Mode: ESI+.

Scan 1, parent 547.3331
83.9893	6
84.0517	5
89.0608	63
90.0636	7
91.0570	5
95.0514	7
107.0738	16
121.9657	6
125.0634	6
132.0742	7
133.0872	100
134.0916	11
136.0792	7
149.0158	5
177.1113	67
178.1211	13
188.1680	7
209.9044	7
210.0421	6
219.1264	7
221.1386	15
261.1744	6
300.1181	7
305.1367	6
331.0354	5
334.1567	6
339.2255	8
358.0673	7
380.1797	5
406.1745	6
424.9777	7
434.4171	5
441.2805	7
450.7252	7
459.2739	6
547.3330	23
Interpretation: [M+H]+ of C24H50O13, probably dodecaethylene glycol, OCCOCCOCCOCCOCCOCCOCCOCCOCCOCCOCCOCCO. Class: Organooxygen compounds. (p = 0.82). Retention time: 1.1 min.
Structure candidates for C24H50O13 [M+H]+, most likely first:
  dodecaethylene glycol, OCCOCCOCCOCCOCCOCCOCCOCCOCCOCCOCCOCCO: 0.82
  OCCOCCOCCOCCOCCOCCCCOCCOCCOCCOCCOCCOO: 0.07
  not listed: 0.11
Fragment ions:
  547.3330 C24H51O13+ (precursor)
  221.1386 C10H21O5+ from *CCOCCOCCOCCOCCO
  133.0872 C6H13O3+ from *CCOCCOCCO
  89.0608 C4H9O2+ from *CCOCCO

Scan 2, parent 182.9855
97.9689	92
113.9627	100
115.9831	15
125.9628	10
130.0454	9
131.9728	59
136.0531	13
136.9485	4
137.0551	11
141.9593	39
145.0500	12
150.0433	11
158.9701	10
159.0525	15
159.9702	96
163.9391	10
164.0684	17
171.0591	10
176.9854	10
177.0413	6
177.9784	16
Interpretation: Likely inorganic or metal-containing ion. (p = 0.80). Retention time: 1.1 min.

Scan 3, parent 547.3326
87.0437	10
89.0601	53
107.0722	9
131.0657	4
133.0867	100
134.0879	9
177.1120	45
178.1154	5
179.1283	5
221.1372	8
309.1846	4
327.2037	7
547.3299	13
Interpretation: Tentatively dodecaethylene glycol, OCCOCCOCCOCCOCCOCCOCCOCCOCCOCCOCCOCCO (C24H50O13, [M+H]+). Class: Organooxygen compounds. (p = 0.67). Retention time: 1.1 min.
Structure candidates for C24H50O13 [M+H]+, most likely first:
  dodecaethylene glycol, OCCOCCOCCOCCOCCOCCOCCOCCOCCOCCOCCOCCO: 0.67
  not listed: 0.33
Fragment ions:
  547.3299 C24H51O13+ (precursor)
  327.2037 C14H31O8+
  179.1283 C8H19O4+
  177.1120 C8H17O4+
  133.0867 C6H13O3+
  89.0601 C4H9O2+
  87.0437 C4H7O2+

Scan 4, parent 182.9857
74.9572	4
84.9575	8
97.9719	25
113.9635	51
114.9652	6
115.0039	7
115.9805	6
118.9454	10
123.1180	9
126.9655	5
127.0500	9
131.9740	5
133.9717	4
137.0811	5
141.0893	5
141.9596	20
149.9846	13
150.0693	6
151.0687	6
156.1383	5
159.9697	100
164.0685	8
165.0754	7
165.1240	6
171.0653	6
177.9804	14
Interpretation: Likely inorganic or metal-containing ion. (p = 0.80). Retention time: 1.1 min.

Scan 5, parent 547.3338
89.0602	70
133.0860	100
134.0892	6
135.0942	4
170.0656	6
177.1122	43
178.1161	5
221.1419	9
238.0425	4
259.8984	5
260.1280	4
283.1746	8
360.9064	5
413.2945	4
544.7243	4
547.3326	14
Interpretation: [M+H]+ of C24H50O13, probably dodecaethylene glycol, OCCOCCOCCOCCOCCOCCOCCOCCOCCOCCOCCOCCO. Class: Organooxygen compounds. (p = 0.82). Retention time: 1.1 min.
Structure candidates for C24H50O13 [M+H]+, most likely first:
  dodecaethylene glycol, OCCOCCOCCOCCOCCOCCOCCOCCOCCOCCOCCOCCO: 0.82
  not listed: 0.18
Fragment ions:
  547.3326 C24H51O13+ (precursor)
  177.1122 C8H17O4+ from *CCOCCOCCOCCO
  133.0860 C6H13O3+ from *CCOCCOCCO
  89.0602 C4H9O2+ from *CCOCCO

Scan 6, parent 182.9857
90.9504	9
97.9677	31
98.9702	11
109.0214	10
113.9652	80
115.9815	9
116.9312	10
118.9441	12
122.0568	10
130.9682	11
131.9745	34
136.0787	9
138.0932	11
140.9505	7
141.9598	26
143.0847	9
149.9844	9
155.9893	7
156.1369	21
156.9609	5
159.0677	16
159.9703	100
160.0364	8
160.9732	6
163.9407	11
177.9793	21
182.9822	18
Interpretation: Likely inorganic or metal-containing ion. (p = 0.80). Retention time: 1.1 min.

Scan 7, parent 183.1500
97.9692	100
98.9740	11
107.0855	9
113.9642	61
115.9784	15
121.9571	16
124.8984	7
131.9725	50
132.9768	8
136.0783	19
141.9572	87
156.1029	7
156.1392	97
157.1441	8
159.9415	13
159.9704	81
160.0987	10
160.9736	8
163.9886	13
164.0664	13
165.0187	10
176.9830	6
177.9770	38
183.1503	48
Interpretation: C10H19N2O+; most likely C10H18N2O as [M+H]+. No structure assigned. Much of the strong signal is not assigned to this ion. Retention time: 1.2 min.

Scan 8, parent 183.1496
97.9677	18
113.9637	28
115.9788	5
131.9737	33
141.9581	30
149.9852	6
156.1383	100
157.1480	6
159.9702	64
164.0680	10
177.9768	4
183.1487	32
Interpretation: C10H19N2O+; most likely C10H18N2O as [M+H]+. No structure assigned. Much of the strong signal is not assigned to this ion. Retention time: 1.2 min.

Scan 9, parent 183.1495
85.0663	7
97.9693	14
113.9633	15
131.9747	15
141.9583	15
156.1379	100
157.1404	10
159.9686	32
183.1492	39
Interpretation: Composition C10H19N2O+; not identified further. This scan alone may not settle the call. Retention time: 1.2 min.

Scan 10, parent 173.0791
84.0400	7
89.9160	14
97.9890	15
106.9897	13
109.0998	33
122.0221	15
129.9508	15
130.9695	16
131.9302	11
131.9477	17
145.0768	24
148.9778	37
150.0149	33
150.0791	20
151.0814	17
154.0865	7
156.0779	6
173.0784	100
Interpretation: Small ions: 156.0779 C6H10N3O2+. Retention time: 1.4 min.

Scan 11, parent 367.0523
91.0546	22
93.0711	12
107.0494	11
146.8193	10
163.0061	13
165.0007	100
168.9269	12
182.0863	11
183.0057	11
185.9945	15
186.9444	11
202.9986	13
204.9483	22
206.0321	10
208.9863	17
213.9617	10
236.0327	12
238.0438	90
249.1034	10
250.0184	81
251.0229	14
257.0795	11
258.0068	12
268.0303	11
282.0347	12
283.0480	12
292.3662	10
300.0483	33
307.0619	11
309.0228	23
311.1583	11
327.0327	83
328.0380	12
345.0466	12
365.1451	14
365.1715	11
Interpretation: Small ions: 107.0494 C7H7O+, 91.0546 C7H7+. Commonly read as 91.0546 (benzyl or tropylium), though other structures fit. Retention time: 1.6 min.

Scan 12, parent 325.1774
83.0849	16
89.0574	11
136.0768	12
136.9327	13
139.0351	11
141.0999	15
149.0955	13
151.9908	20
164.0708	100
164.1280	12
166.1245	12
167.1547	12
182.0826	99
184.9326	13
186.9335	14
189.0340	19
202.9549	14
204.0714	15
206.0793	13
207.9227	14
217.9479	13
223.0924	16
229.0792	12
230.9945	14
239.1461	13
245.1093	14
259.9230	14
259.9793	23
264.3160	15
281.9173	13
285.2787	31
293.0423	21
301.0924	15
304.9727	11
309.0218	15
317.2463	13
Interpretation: Tentative composition C16H25N2O5+. The call may need more than this one scan. Much of the strong signal is not assigned to this ion. Retention time: 1.7 min.

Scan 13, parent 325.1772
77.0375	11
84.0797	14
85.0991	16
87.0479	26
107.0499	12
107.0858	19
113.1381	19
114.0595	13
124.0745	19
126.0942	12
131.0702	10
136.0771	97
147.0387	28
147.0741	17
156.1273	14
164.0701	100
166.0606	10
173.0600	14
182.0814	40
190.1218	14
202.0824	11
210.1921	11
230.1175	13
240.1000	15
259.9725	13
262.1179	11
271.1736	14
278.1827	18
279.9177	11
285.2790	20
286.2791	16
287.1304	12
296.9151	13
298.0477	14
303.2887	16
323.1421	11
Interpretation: Tentative composition C16H25N2O5+. The call may need more than this one scan. Retention time: 1.8 min.

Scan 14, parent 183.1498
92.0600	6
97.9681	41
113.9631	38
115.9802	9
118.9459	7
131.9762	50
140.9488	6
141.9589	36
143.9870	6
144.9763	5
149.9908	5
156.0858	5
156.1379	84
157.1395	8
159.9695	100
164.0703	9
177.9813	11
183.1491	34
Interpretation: Tentative composition C10H19N2O+. The call may need more than this one scan. Much of the strong signal is not assigned to this ion. Retention time: 1.8 min.

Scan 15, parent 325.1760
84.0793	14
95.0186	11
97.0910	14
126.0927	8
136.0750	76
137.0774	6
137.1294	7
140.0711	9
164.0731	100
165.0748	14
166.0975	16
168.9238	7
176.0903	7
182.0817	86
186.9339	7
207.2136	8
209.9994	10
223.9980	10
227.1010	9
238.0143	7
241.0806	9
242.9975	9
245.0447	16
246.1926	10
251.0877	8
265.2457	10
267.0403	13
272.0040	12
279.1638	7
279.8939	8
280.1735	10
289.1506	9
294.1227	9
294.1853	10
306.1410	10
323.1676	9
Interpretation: Tentative composition C16H25N2O5+. The call may need more than this one scan. Retention time: 1.8 min.

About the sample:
Organism: Homo sapiens
MS platform: maXis
Study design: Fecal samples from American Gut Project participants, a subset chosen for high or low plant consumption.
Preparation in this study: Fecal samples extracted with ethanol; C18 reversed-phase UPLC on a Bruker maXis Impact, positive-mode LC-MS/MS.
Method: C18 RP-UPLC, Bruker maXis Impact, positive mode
Extract: ethanol
Material: feces
Data set: AGP high/low plant consumption subset
